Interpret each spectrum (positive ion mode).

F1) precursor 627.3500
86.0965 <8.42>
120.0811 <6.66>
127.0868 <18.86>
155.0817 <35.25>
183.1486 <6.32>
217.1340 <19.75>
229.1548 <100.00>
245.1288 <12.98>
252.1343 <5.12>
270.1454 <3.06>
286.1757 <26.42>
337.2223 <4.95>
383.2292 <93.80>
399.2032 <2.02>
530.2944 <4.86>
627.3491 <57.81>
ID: [M+H]+ of C32H46N6O7; probably Isoleucine, L-prolyl-phenylalanyl-prolylglycyl-prolyl-, CCC(C)C(NC(=O)C1CCCN1C(=O)CNC(=O)C1CCCN1C(=O)C(Cc1ccccc1)NC(=O)C1CCCN1)C(=O)O or a near isomer. Confidence 0.72. It comes off at 3.2 min.
Ranked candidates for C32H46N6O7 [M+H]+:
Isoleucine, L-prolyl-phenylalanyl-prolylglycyl-prolyl-, CCC(C)C(NC(=O)C1CCCN1C(=O)CNC(=O)C1CCCN1C(=O)C(Cc1ccccc1)NC(=O)C1CCCN1)C(=O)O: 0.72
CC(C)CC(NC(=O)C1CCCN1C(=O)CNC(=O)C1CCCN1C(=O)C(Cc1ccccc1)NC(=O)C1CCCN1)C(=O)O (in silico): 0.03
something else: 0.25
Peak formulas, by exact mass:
86.0965 = C5H12N+
120.0811 = C8H10N+
127.0868 = C6H11N2O+
155.0817 = C7H11N2O2+
183.1486 = C10H19N2O+
217.1340 = C13H17N2O+
229.1548 = C11H21N2O3+
245.1288 = C14H17N2O2+
252.1343 = C12H18N3O3+
286.1757 = C13H24N3O4+
337.2223 = C16H33O7+
383.2292 = C18H31N4O5+
627.3491 = C32H47N6O7+ (precursor)

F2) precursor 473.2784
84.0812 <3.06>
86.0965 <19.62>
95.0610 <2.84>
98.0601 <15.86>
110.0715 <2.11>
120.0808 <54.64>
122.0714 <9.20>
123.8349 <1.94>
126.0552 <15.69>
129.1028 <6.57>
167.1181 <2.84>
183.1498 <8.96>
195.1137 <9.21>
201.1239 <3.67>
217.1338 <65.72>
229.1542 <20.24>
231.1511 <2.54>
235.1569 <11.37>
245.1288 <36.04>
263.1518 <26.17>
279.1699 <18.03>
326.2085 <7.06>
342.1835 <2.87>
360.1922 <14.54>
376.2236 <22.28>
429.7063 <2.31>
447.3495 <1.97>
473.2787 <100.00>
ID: By mass alone: 129.1028 C6H13N2O+, 126.0552 C6H8NO2+, 122.0714 C6H8N3+, 120.0808 C8H10N+, 98.0601 C5H8NO+, 86.0965 C5H12N+. It comes off at 2.9 min.

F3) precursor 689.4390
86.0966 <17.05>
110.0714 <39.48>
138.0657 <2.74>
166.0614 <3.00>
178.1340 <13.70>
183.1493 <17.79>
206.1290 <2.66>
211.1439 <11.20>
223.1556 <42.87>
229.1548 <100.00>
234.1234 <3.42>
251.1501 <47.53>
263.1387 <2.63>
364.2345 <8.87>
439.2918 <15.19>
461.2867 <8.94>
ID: By mass alone: 110.0714 C5H8N3+, 86.0966 C5H12N+. It comes off at 2.9 min.

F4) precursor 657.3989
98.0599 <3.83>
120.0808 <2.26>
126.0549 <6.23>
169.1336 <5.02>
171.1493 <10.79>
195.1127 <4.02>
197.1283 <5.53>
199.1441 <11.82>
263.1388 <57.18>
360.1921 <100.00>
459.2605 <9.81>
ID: [M+H]+ of C34H52N6O7; probably CC(C)C(N)C(=O)NC(C(=O)NC(C(=O)N1CCCC1C(=O)N1CCCC1C(=O)NC(Cc1ccccc1)C(=O)O)C(C)C)C(C)C or a near isomer. Class: Polypeptides. Confidence 0.72. It comes off at 2.9 min.
Ranked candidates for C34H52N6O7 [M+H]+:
CC(C)C(N)C(=O)NC(C(=O)NC(C(=O)N1CCCC1C(=O)N1CCCC1C(=O)NC(Cc1ccccc1)C(=O)O)C(C)C)C(C)C: 0.72
something else: 0.28
Peak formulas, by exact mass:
126.0549 = C6H8NO2+
169.1336 = C9H17N2O+
171.1493 = C9H19N2O+
195.1127 = C10H15N2O2+
197.1283 = C10H17N2O2+
199.1441 = C10H19N2O2+
263.1388 = C14H19N2O3+
360.1921 = C19H26N3O4+
459.2605 = C24H35N4O5+ loss of C10H18N2O2

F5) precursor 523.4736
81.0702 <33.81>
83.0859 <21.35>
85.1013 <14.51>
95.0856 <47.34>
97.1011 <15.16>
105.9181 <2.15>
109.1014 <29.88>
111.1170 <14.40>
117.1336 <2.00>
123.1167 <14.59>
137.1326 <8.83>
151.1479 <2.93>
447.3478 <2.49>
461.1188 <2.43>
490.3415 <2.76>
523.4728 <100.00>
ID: Tentative composition C33H63O4+. Confidence 0.66. It comes off at 3.4 min.
Peak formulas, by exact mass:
81.0702 = C6H9+
83.0859 = C6H11+
85.1013 = C6H13+
95.0856 = C7H11+
97.1011 = C7H13+
109.1014 = C8H13+
111.1170 = C8H15+
123.1167 = C9H15+
137.1326 = C10H17+
151.1479 = C11H19+
523.4728 = C33H63O4+ (precursor)

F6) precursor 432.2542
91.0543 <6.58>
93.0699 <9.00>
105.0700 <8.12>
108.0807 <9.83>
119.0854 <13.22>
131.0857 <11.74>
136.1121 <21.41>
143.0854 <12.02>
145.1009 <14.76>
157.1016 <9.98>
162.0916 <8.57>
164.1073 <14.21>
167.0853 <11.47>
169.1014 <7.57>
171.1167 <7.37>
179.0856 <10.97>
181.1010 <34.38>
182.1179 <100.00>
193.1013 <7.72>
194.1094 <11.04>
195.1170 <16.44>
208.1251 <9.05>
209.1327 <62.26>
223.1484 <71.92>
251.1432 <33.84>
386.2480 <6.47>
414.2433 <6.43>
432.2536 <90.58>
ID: Tentative formulas, best first: C28H34NO3+, score 0.79. Top candidate: [M+H]+ of C28H33NO3. If C28H34NO3+: fragments: 414.2433 C28H32NO2+, 386.2480 C27H32NO+, 251.1432 C18H19O+, 223.1484 C17H19+, 209.1327 C16H17+, 195.1170 C15H15+, 193.1013 C15H13+, 182.1179 C10H16NO2+, 181.1010 C14H13+, 179.0856 C14H11+, 171.1167 C13H15+, 169.1014 C13H13+, 167.0853 C13H11+, 164.1073 C10H14NO+, 162.0916 C10H12NO+, 157.1016 C12H13+, 145.1009 C11H13+, 143.0854 C11H11+, 136.1121 C9H14N+, 131.0857 C10H11+, 119.0854 C9H11+, 108.0807 C7H10N+, 105.0700 C8H9+, 93.0699 C7H9+, 91.0543 C7H7+. It comes off at 3.4 min.

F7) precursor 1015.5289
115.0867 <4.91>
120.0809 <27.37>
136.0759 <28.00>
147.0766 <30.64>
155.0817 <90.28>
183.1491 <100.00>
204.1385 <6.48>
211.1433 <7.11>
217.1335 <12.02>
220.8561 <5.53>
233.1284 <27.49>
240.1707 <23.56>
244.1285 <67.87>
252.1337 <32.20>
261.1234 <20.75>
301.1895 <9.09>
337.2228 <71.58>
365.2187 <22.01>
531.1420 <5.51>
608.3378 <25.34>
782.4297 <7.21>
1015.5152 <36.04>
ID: By mass alone: 155.0817 C7H11N2O2+, 147.0766 C5H11N2O3+, 136.0759 C8H10NO+, 120.0809 C8H10N+. It comes off at 3.0 min.

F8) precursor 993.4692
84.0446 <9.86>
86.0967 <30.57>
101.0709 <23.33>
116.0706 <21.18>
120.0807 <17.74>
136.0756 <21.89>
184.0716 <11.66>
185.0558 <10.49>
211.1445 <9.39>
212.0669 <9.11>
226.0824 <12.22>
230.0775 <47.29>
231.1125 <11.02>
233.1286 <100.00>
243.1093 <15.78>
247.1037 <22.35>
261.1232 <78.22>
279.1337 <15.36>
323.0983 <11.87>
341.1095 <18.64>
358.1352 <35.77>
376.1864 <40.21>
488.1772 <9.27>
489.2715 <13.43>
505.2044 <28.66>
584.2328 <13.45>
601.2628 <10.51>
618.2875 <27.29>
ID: C47H65N10O14+; most likely C47H64N10O14 as [M+H]+. No structure assigned. Confidence 0.72. It comes off at 2.9 min.
Peak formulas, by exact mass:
84.0446 = C4H6NO+
86.0967 = C5H12N+
101.0709 = C4H9N2O+
116.0706 = C5H10NO2+
120.0807 = C8H10N+
136.0756 = C8H10NO+
184.0716 = C7H10N3O3+
185.0558 = C7H9N2O4+
211.1445 = C11H19N2O2+
212.0669 = C8H10N3O4+
226.0824 = C9H12N3O4+
230.0775 = C8H12N3O5+
231.1125 = C13H15N2O2+
233.1286 = C13H17N2O2+
247.1037 = C8H15N4O5+
261.1232 = C14H17N2O3+
279.1337 = C14H19N2O4+
341.1095 = C13H17N4O7+
376.1864 = C19H26N3O5+

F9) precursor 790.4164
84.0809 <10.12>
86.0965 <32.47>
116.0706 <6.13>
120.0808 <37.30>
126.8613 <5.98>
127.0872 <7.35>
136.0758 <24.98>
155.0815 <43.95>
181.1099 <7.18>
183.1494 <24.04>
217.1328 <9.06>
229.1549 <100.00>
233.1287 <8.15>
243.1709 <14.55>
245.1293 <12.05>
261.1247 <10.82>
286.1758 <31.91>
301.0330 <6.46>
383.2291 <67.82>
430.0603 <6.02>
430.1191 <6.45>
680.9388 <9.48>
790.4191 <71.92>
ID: By mass alone: 155.0815 C7H11N2O2+, 136.0758 C8H10NO+, 127.0872 C6H11N2O+, 120.0808 C8H10N+, 116.0706 C5H10NO2+, 86.0965 C5H12N+, 84.0809 C5H10N+. It comes off at 3.1 min.

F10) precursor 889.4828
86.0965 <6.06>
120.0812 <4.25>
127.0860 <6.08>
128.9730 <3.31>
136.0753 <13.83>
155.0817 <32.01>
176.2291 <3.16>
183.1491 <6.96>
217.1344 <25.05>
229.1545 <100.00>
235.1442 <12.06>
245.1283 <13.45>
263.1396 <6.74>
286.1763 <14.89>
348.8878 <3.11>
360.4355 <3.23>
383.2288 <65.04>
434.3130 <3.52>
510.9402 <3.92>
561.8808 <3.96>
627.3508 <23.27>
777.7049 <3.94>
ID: [M+H]+ of C46H64N8O10; a weak lead is CCC(C)C(NC(=O)C1CCCN1C(=O)CNC(=O)C1CCCN1C(=O)C(Cc1ccccc1)NC(=O)C1CCCN1C(=O)C(Cc1ccc(O)cc1)NC(=O)C(N)C(C)C)C(=O)O or something close to it. Confidence 0.51. It comes off at 3.2 min.
Ranked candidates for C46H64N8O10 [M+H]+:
CCC(C)C(NC(=O)C1CCCN1C(=O)CNC(=O)C1CCCN1C(=O)C(Cc1ccccc1)NC(=O)C1CCCN1C(=O)C(Cc1ccc(O)cc1)NC(=O)C(N)C(C)C)C(=O)O: 0.37
CCC(C)C(NC(=O)C1CCCN1C(=O)CNC(=O)C1CCCN1C(=O)C(Cc1ccccc1)NC(=O)C1CCCN1C(=O)C(NC(=O)C(N)Cc1ccc(O)cc1)C(C)C)C(=O)O (in silico): 0.03
something else: 0.60
Peak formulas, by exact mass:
86.0965 = C5H12N+
120.0812 = C8H10N+
127.0860 = C6H11N2O+
136.0753 = C8H10NO+
155.0817 = C7H11N2O2+
183.1491 = C10H19N2O+
217.1344 = C13H17N2O+
229.1545 = C11H21N2O3+
235.1442 = C13H19N2O2+
245.1283 = C14H17N2O2+
263.1396 = C14H19N2O3+
286.1763 = C13H24N3O4+
627.3508 = C32H47N6O7+

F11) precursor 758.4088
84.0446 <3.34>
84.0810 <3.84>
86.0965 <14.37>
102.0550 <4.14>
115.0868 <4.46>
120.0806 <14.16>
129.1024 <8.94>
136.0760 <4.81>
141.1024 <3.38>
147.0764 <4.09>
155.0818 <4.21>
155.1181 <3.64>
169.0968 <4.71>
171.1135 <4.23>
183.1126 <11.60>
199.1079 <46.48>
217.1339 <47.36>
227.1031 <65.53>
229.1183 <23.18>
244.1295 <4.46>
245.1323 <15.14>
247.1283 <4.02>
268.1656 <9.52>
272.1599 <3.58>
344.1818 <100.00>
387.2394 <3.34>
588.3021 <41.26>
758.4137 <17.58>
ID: C37H56N7O10+; most likely C37H55N7O10 as [M+H]+. No structure assigned. Confidence 0.81. It comes off at 2.8 min.
Ranked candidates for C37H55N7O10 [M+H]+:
CC(NC(=O)C(N)C(C)C)C(=O)N1CCCC1C(=O)NC(Cc1ccccc1)C(=O)N1CCCC1C(=O)NC(CCC(=O)O)C(=O)NC(C(=O)O)C(C)C (in silico): 0.15
something else: 0.85
Peak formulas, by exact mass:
86.0965 = C5H12N+
102.0550 = C4H8NO2+
115.0868 = C5H11N2O+
120.0806 = C8H10N+
129.1024 = C6H13N2O+
136.0760 = C8H10NO+
147.0764 = C5H11N2O3+
155.0818 = C7H11N2O2+
169.0968 = C8H13N2O2+
171.1135 = C8H15N2O2+
183.1126 = C9H15N2O2+
199.1079 = C9H15N2O3+
217.1339 = C13H17N2O+
229.1183 = C10H17N2O4+
244.1295 = C10H18N3O4+
245.1323 = C19H17+
247.1283 = C10H19N2O5+
268.1656 = C13H22N3O3+
344.1818 = C15H26N3O6+
588.3021 = C29H42N5O8+ loss of C8H14N2O2
758.4137 = C37H56N7O10+ (precursor)

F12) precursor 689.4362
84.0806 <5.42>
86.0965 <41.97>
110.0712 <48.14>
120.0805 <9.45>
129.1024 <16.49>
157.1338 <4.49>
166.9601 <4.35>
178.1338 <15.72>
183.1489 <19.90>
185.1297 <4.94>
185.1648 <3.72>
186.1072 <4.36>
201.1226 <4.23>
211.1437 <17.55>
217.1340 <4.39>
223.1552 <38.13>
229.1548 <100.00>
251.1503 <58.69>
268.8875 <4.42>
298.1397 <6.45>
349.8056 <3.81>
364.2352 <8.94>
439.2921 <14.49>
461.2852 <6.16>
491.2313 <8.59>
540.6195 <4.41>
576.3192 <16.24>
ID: [M+H]+ of C34H56N8O7; a weak lead is CC(C)CC(NC(=O)C1CCCN1C(=O)C(CC(C)C)NC(=O)C1CCCN1C(=O)C(CC(C)C)NC(=O)C(N)Cc1cnc[nH]1)C(=O)O or something close to it. Confidence 0.51. It comes off at 2.9 min.
Ranked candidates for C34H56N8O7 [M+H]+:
CC(C)CC(NC(=O)C1CCCN1C(=O)C(CC(C)C)NC(=O)C1CCCN1C(=O)C(CC(C)C)NC(=O)C(N)Cc1cnc[nH]1)C(=O)O: 0.31
CC(C)CC(N)C(=O)NC(Cc1cnc[nH]1)C(=O)NC(CC(C)C)C(=O)N1CCCC1C(=O)NC(CC(C)C)C(=O)N1CCCC1C(=O)O: 0.04
something else: 0.65
Peak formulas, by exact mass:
84.0806 = C5H10N+
86.0965 = C5H12N+
110.0712 = C5H8N3+
120.0805 = C8H10N+
129.1024 = C6H13N2O+
157.1338 = C8H17N2O+
178.1338 = C10H16N3+
183.1489 = C10H19N2O+
201.1226 = C9H17N2O3+
211.1437 = C11H19N2O2+
217.1340 = C13H17N2O+
223.1552 = C11H19N4O+
229.1548 = C11H21N2O3+
251.1503 = C12H19N4O2+
298.1397 = C13H20N3O5+
364.2352 = C18H30N5O3+

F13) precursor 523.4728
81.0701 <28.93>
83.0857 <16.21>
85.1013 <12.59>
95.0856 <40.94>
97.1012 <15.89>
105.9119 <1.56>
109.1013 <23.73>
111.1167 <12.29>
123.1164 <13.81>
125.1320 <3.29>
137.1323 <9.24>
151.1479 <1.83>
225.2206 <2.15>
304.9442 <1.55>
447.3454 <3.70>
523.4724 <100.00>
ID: Tentative composition C33H63O4+. Confidence 0.66. It comes off at 3.8 min.
Peak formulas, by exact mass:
81.0701 = C6H9+
83.0857 = C6H11+
85.1013 = C6H13+
95.0856 = C7H11+
97.1012 = C7H13+
109.1013 = C8H13+
111.1167 = C8H15+
123.1164 = C9H15+
125.1320 = C9H17+
137.1323 = C10H17+
151.1479 = C11H19+
225.2206 = C15H29O+
523.4724 = C33H63O4+ (precursor)

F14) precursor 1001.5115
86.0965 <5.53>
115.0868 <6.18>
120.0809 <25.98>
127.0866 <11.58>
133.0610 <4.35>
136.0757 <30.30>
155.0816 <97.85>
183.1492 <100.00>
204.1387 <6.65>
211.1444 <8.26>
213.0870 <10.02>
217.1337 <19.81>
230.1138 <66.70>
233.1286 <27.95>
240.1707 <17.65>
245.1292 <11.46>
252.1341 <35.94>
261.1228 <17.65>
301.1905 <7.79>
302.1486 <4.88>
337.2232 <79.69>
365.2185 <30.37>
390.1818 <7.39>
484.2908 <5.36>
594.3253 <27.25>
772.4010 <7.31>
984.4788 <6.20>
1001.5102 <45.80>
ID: [M+H]+ of C50H68N10O12; a weak lead is CCC(C)C(NC(=O)C1CCCN1C(=O)CNC(=O)C1CCCN1C(=O)C(Cc1ccccc1)NC(=O)C1CCCN1C(=O)C(N)Cc1ccc(O)cc1)C(=O)N1CCCC1C(=O)NC(CC(N)=O)C(=O)O or something close to it. Confidence 0.52. It comes off at 2.8 min.
Ranked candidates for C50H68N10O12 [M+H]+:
CCC(C)C(NC(=O)C1CCCN1C(=O)CNC(=O)C1CCCN1C(=O)C(Cc1ccccc1)NC(=O)C1CCCN1C(=O)C(N)Cc1ccc(O)cc1)C(=O)N1CCCC1C(=O)NC(CC(N)=O)C(=O)O: 0.39
something else: 0.61
Peak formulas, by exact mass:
86.0965 = C5H12N+
115.0868 = C5H11N2O+
120.0809 = C8H10N+
127.0866 = C6H11N2O+
133.0610 = C4H9N2O3+
136.0757 = C8H10NO+
155.0816 = C7H11N2O2+
183.1492 = C10H19N2O+
204.1387 = C13H18NO+
211.1444 = C11H19N2O2+
213.0870 = C9H13N2O4+
217.1337 = C13H17N2O+
230.1138 = C9H16N3O4+
233.1286 = C13H17N2O2+
240.1707 = C12H22N3O2+
245.1292 = C14H17N2O2+
252.1341 = C12H18N3O3+
261.1228 = C14H17N2O3+
301.1905 = C18H25N2O2+
365.2185 = C18H29N4O4+
390.1818 = C23H24N3O3+
1001.5102 = C50H69N10O12+ (precursor)

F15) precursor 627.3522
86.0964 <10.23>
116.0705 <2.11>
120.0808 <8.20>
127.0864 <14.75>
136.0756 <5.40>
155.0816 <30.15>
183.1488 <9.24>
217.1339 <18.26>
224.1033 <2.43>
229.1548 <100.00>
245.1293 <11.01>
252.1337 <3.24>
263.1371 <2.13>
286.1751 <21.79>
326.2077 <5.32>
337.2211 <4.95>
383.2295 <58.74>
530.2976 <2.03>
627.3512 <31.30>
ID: [M+H]+ of C32H46N6O7; probably Isoleucine, L-prolyl-phenylalanyl-prolylglycyl-prolyl-, CCC(C)C(NC(=O)C1CCCN1C(=O)CNC(=O)C1CCCN1C(=O)C(Cc1ccccc1)NC(=O)C1CCCN1)C(=O)O or a near isomer. Class: Polypeptides. Confidence 0.72. It comes off at 2.9 min.
Ranked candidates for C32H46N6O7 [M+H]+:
Isoleucine, L-prolyl-phenylalanyl-prolylglycyl-prolyl-, CCC(C)C(NC(=O)C1CCCN1C(=O)CNC(=O)C1CCCN1C(=O)C(Cc1ccccc1)NC(=O)C1CCCN1)C(=O)O: 0.72
CC(C)CC(NC(=O)C1CCCN1C(=O)CNC(=O)C1CCCN1C(=O)C(Cc1ccccc1)NC(=O)C1CCCN1)C(=O)O (in silico): 0.03
something else: 0.25
Peak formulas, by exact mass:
86.0964 = C5H12N+
120.0808 = C8H10N+
127.0864 = C6H11N2O+
136.0756 = C8H10NO+
155.0816 = C7H11N2O2+
183.1488 = C10H19N2O+
217.1339 = C13H17N2O+
229.1548 = C11H21N2O3+
245.1293 = C14H17N2O2+
286.1751 = C11H22N6O3+•
326.2077 = C16H28N3O4+
383.2295 = C18H31N4O5+
627.3512 = C32H47N6O7+ (precursor)

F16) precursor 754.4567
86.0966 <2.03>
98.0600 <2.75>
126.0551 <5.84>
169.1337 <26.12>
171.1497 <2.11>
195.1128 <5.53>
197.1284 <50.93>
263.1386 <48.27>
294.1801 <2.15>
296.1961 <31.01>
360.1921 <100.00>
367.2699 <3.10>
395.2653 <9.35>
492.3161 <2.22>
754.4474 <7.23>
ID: By mass alone: 169.1337 C9H17N2O+, 126.0551 C6H8NO2+. It comes off at 3.1 min.

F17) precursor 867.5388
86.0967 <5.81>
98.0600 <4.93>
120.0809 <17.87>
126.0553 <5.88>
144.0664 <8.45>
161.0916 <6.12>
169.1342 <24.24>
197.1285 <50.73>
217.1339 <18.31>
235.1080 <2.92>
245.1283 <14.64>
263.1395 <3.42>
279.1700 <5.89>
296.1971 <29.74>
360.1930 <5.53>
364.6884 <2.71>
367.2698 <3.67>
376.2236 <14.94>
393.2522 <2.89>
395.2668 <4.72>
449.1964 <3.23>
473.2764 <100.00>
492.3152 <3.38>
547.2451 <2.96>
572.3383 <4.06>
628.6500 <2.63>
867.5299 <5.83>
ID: By mass alone: 169.1342 C9H17N2O+, 126.0553 C6H8NO2+, 120.0809 C8H10N+, 86.0967 C5H12N+. It comes off at 3.4 min.

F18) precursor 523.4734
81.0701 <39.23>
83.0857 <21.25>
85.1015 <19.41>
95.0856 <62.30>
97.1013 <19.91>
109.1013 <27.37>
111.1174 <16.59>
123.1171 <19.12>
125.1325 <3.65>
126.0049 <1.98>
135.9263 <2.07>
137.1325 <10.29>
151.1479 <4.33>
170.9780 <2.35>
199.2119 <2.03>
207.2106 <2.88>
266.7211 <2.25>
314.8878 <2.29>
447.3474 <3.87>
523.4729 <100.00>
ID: Tentative composition C33H63O4+. Confidence 0.66. It comes off at 3.7 min.
Peak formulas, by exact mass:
81.0701 = C6H9+
83.0857 = C6H11+
85.1015 = C6H13+
95.0856 = C7H11+
97.1013 = C7H13+
109.1013 = C8H13+
111.1174 = C8H15+
123.1171 = C9H15+
125.1325 = C9H17+
137.1325 = C10H17+
151.1479 = C11H19+
207.2106 = C15H27+
523.4729 = C33H63O4+ (precursor)

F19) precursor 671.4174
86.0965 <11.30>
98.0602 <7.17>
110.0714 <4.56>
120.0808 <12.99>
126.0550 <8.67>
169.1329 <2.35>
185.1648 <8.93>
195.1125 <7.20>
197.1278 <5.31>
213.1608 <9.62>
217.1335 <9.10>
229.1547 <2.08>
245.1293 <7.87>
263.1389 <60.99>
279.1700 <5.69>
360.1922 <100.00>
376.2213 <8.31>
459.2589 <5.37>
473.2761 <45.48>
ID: By mass alone: 126.0550 C6H8NO2+, 120.0808 C8H10N+, 98.0602 C5H8NO+, 86.0965 C5H12N+. It comes off at 3.1 min.

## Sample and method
Source: Bacillus subtilis
MS platform: Q-Exactive
Study design: LC-MS/MS data from Bacillus subtilis cultures used as test data for an MZmine and GNPS tutorial. The design compares a wild type with a surfactin (srf) knockout and a post-interaction sample.
Genotype: wild type
Dataset: SystemWide MS course MZmine-GNPS tutorial Test Data
Tags: Metabolomics, MZmine, GNPS, test data
